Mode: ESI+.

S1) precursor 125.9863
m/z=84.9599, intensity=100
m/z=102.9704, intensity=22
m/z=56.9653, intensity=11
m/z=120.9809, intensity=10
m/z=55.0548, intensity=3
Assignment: Likely calcium adduct ion: CaC3H4NO2+. Estimated probability 0.65. Eluted at 167 s.

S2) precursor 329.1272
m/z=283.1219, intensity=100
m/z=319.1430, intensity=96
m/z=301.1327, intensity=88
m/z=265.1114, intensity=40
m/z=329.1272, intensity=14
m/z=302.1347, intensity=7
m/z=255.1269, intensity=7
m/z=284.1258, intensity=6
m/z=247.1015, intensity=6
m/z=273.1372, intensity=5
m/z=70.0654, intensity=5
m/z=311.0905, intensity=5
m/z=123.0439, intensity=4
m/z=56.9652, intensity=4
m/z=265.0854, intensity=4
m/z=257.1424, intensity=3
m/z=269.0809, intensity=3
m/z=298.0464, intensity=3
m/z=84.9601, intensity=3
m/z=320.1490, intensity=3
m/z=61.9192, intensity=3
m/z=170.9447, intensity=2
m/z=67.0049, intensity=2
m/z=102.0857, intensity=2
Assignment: Mass differences fit CO to 301.1327, CH2O2 to 283.1219, CH2O2 + H2O to 265.1114. Small ions: 70.0654 C4H8N+. Eluted at 172 s.

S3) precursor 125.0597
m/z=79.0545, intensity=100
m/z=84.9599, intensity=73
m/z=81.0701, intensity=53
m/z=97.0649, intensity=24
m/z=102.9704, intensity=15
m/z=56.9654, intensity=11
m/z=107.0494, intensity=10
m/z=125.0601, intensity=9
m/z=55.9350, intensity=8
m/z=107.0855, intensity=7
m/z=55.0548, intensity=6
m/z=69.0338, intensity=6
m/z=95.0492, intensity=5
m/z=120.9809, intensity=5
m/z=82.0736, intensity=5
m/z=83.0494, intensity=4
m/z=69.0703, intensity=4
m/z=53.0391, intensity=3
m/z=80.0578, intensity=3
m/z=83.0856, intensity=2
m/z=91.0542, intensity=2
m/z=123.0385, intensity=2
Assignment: Tentative composition C7H9O2+. Estimated probability 0.51. Eluted at 173 s.
Peak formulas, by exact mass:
  m/z 55.0548 C4H7+
  m/z 69.0338 C4H5O+
  m/z 79.0545 C6H7+
  m/z 81.0701 C6H9+
  m/z 83.0494 C5H7O+
  m/z 95.0492 C6H7O+
  m/z 97.0649 C6H9O+
  m/z 107.0494 C7H7O+
  m/z 125.0601 C7H9O2+ (precursor)

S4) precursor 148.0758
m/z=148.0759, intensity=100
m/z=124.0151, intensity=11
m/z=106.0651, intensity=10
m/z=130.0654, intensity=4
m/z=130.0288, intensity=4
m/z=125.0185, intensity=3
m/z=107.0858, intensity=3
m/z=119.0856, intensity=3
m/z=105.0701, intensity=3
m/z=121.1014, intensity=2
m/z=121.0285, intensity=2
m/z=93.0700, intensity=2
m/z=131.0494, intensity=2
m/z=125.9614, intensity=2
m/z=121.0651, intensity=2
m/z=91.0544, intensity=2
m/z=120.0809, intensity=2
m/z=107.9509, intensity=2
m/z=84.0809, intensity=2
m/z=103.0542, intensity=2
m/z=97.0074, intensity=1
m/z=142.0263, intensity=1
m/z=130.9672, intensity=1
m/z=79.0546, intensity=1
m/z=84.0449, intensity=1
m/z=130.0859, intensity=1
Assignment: Ion formula C9H10NO+; adduct and structure open. Eluted at 176 s.

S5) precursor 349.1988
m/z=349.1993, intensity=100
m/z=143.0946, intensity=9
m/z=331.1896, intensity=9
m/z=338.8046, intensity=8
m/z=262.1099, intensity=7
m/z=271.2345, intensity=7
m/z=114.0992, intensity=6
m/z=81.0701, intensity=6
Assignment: Tentative composition C18H30NaO5+. This scan alone may not settle the call. Eluted at 178 s.

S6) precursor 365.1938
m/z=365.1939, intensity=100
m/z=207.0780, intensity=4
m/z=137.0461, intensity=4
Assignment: Tentative composition C18H30NaO6+. This scan alone may not settle the call. Eluted at 178 s.

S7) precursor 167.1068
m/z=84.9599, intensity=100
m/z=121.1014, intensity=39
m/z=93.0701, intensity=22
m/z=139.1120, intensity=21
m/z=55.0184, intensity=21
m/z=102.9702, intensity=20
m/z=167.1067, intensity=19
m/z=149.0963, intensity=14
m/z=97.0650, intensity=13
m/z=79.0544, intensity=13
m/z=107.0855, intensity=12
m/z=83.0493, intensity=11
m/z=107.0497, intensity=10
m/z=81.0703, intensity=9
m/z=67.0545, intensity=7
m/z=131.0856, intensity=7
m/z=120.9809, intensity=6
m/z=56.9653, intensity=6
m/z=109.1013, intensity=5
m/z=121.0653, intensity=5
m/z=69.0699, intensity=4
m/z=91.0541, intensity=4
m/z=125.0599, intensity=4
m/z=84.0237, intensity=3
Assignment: Ion formula C10H15O2+; adduct and structure open. Estimated probability 0.99. Eluted at 182 s.
Peak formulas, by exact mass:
  m/z 55.0184 C3H3O+
  m/z 67.0545 C5H7+
  m/z 69.0699 C5H9+
  m/z 79.0544 C6H7+
  m/z 81.0703 C6H9+
  m/z 83.0493 C5H7O+
  m/z 91.0541 C7H7+
  m/z 93.0701 C7H9+
  m/z 97.0650 C6H9O+
  m/z 107.0497 C7H7O+
  m/z 107.0855 C8H11+
  m/z 109.1013 C8H13+
  m/z 121.0653 C8H9O+
  m/z 121.1014 C9H13+
  m/z 125.0599 C7H9O2+
  m/z 131.0856 C10H11+
  m/z 139.1120 C9H15O+
  m/z 149.0963 C10H13O+
  m/z 167.1067 C10H15O2+ (precursor)

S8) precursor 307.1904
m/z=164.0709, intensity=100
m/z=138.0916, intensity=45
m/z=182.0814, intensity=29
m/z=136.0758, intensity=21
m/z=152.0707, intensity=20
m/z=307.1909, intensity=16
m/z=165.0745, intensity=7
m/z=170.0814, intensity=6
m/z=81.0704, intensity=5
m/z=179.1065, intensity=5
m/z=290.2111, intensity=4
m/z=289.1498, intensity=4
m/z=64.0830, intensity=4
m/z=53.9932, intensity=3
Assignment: Tentative composition C18H27O4+. This scan alone may not settle the call. Some main peaks are unassigned, so the spectrum may be mixed. Eluted at 184 s.

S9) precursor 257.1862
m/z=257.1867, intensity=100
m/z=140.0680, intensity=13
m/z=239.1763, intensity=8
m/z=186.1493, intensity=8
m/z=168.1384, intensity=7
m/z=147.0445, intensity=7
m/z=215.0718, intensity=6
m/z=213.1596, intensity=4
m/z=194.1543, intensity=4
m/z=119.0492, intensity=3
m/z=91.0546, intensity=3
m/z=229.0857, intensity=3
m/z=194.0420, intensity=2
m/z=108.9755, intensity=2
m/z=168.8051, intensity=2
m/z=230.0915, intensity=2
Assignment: Ion formula C13H25N2O3+; adduct and structure open. Estimated probability 0.91. Eluted at 180 s.
Peak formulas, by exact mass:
  m/z 91.0546 C7H7+
  m/z 119.0492 C8H7O+
  m/z 168.1384 C10H18NO+
  m/z 186.1493 C10H20NO2+
  m/z 194.1543 C12H20NO+
  m/z 213.1596 C11H21N2O2+
  m/z 239.1763 C13H23N2O2+
  m/z 257.1867 C13H25N2O3+ (precursor)

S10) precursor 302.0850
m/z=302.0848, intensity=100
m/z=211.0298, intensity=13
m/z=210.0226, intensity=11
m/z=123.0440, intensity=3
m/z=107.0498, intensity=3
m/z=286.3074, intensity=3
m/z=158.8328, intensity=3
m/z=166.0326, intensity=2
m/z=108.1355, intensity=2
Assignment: Candidate ion formulas, none certain: C16H16NO3S+ 0.89. If right, neutral C16H15NO3S, [M+H]+. Assuming C16H16NO3S+: peaks explained: 210.0226 C9H8NO3S+, 166.0326 C8H8NOS+, 123.0440 C7H7O2+, 107.0498 C7H7O+. Eluted at 176 s.

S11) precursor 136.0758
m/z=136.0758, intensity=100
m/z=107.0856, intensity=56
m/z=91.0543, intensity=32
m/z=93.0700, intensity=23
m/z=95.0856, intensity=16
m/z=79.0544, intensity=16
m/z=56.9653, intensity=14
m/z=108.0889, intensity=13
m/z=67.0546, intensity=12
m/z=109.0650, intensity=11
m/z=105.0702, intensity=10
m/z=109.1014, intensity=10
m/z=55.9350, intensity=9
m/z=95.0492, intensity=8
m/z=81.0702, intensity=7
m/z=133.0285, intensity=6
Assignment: Ion formula C8H10NO+; adduct and structure open. Eluted at 168 s.

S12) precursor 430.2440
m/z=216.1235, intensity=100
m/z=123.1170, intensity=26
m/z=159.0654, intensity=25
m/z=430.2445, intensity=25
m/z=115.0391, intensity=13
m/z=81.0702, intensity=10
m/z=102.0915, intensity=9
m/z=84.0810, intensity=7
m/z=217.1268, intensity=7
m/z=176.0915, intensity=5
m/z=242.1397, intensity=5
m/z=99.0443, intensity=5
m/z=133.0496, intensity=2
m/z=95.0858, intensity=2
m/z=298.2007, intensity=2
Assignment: [M+H]+ of C21H35NO8, probably COC(=O)CCC(=O)OCCN1C(C)(C)CC(OC(=O)CCC(=O)OC)CC1(C)C. Estimated probability 0.78. Eluted at 185 s.
Ranked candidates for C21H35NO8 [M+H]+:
  COC(=O)CCC(=O)OCCN1C(C)(C)CC(OC(=O)CCC(=O)OC)CC1(C)C: 0.78
  other: 0.22
Peak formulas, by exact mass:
  m/z 81.0702 C6H9+
  m/z 84.0810 C5H10N+ tetrahydropyridinium (piperidine type)
  m/z 99.0443 C5H7O2+
  m/z 102.0915 C5H12NO+
  m/z 115.0391 C5H7O3+ (piece *C(=O)CCC(=O)OC)
  m/z 123.1170 C9H15+
  m/z 159.0654 C7H11O4+ (piece *CCOC(=O)CCC(=O)OC)
  m/z 176.0915 C7H14NO4+
  m/z 216.1235 C10H18NO4+
  m/z 242.1397 C12H20NO4+
  m/z 430.2445 C21H36NO8+ (precursor)

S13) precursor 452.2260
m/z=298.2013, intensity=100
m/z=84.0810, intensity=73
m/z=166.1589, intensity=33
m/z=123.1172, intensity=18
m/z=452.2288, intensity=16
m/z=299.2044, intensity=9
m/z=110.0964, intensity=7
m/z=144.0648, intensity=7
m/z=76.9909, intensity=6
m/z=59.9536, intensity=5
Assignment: [M+Na]+ of C21H35NO8; best candidate, uncertain: COC(=O)CCC(=O)OCCN1C(C)(C)CC(OC(=O)CCC(=O)OC)CC1(C)C. Estimated probability 0.52. Eluted at 186 s.
Ranked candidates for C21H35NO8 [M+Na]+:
  COC(=O)CCC(=O)OCCN1C(C)(C)CC(OC(=O)CCC(=O)OC)CC1(C)C: 0.52
  other: 0.48
Peak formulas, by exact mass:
  m/z 84.0810 C5H10N+
  m/z 110.0964 C7H12N+
  m/z 123.1172 C9H15+
  m/z 144.0648 C6H10NO3+
  m/z 166.1589 C11H20N+
  m/z 298.2013 C16H28NO4+
  m/z 452.2288 C21H35NNaO8+ (precursor)

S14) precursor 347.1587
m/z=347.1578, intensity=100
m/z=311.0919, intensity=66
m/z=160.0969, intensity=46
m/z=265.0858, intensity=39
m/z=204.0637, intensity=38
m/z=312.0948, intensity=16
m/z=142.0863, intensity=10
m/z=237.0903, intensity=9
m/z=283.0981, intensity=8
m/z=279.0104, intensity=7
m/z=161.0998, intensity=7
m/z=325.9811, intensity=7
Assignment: Small ions: 160.0969 C7H14NO3+, 142.0863 C7H12NO2+. Eluted at 168 s.

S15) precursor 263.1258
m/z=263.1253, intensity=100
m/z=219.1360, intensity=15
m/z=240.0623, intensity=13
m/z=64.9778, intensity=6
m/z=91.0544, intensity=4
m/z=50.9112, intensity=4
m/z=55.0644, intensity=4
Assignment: C13H20NaO4+; most likely C13H20O4 as [M+Na]+. No structure assigned. Eluted at 176 s.

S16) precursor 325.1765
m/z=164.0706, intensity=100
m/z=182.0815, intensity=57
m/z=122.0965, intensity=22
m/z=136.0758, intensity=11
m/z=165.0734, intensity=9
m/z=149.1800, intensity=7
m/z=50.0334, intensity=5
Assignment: Tentative composition C16H25N2O5+. This scan alone may not settle the call. Estimated probability 0.77. Eluted at 169 s.
Peak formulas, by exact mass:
  m/z 122.0965 C8H12N+
  m/z 136.0758 C8H10NO+
  m/z 164.0706 C9H10NO2+
  m/z 182.0815 C9H12NO3+

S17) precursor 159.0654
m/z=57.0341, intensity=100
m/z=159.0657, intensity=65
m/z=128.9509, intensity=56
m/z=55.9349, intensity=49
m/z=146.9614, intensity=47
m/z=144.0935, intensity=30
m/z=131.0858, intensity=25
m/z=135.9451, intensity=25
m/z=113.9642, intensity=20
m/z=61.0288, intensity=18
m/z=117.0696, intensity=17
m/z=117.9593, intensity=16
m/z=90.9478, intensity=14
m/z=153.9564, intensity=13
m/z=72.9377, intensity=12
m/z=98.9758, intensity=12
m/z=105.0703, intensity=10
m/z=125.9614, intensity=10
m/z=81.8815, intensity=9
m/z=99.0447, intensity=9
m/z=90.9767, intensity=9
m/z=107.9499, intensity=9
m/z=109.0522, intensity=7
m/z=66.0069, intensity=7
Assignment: Tentative composition C7H11O4+. Possibly formed in the source. Eluted at 175 s.

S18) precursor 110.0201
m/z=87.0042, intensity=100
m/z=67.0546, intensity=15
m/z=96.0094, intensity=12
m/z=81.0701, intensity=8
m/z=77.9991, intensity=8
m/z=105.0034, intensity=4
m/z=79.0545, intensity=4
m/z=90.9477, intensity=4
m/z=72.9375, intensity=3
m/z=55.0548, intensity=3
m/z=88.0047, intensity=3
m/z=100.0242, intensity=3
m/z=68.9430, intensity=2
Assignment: Likely magnesium adduct ion: MgC2H4N3O+. This scan alone may not settle the call. Estimated probability 0.90. Eluted at 169 s.

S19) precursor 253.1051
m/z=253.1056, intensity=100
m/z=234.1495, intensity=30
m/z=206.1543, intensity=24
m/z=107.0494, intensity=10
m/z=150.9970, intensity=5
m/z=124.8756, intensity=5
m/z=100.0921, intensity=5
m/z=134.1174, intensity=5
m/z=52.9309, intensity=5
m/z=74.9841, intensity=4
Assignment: Small ions: 134.1174 C6H16NO2+. Eluted at 183 s.

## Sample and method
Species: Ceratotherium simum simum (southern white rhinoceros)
MS platform: Q Exactive
Preparation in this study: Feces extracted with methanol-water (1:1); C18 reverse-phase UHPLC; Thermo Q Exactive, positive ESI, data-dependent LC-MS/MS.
Sample metadata: material: feces; method: C18 reverse phase, positive ESI, Q Exactive; extract: methanol-water (1:1); sex: female; latitude and longitude as deposited: 32.88 N, 117.23 W; health: healthy; setting: zoo
Study: SD Zoo - Rhino fecal samples 2019
